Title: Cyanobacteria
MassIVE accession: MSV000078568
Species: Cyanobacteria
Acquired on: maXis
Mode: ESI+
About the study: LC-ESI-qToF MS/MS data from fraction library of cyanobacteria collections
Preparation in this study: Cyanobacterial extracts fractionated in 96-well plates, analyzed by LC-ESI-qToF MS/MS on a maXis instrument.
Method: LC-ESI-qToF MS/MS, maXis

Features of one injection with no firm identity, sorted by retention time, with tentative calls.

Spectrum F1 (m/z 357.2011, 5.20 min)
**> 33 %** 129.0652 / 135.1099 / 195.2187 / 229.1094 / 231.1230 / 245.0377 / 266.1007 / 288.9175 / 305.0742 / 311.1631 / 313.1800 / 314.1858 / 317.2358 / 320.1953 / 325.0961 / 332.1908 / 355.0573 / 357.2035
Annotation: Best ion formula, uncertain: C20H30NaO4+. This scan alone may not settle the call.

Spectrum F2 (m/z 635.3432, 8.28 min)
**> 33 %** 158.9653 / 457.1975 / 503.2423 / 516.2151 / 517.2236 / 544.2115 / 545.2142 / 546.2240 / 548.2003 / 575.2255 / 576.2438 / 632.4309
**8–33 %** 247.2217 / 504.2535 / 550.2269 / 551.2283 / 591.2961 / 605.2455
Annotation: Best ion formula, uncertain: C30H47N6O9+. The call may need more than this one scan.

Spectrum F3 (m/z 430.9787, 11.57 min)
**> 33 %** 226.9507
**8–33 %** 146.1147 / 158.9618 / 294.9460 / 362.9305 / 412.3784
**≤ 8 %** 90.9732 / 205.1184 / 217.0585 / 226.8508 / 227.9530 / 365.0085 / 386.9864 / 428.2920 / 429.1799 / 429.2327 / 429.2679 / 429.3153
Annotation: Reads as inorganic or metal-containing ion. This scan alone may not settle the call. (p = 0.78)

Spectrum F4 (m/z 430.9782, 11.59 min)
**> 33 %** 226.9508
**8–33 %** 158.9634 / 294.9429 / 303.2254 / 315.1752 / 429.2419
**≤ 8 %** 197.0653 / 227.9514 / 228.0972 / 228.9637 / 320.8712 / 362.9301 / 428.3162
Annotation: Reads as inorganic or metal-containing ion. (p = 0.80)

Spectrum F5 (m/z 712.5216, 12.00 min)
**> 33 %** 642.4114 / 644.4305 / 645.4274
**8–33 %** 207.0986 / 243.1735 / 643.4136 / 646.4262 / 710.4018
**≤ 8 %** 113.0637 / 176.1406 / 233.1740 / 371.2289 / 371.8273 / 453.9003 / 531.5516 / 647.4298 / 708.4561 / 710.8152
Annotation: Best ion formula, uncertain: C38H76NNaO7P+. This ion alone may not settle the call. Much of the strong signal is not assigned to this ion.

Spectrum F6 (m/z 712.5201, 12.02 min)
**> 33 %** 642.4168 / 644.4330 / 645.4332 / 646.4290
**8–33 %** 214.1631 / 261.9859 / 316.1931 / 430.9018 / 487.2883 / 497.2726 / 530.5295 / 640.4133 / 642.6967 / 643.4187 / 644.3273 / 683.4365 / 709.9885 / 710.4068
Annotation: Best ion formula, uncertain: C38H76NNaO7P+. This ion alone may not settle the call. Much of the strong signal is not assigned to this ion.

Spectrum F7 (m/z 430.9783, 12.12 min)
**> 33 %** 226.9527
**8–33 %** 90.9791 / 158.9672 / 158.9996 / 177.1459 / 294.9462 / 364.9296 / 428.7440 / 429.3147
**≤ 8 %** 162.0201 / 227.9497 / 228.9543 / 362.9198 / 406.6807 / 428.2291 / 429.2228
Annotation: Reads as inorganic or metal-containing ion. This scan alone may not settle the call. (p = 0.72)
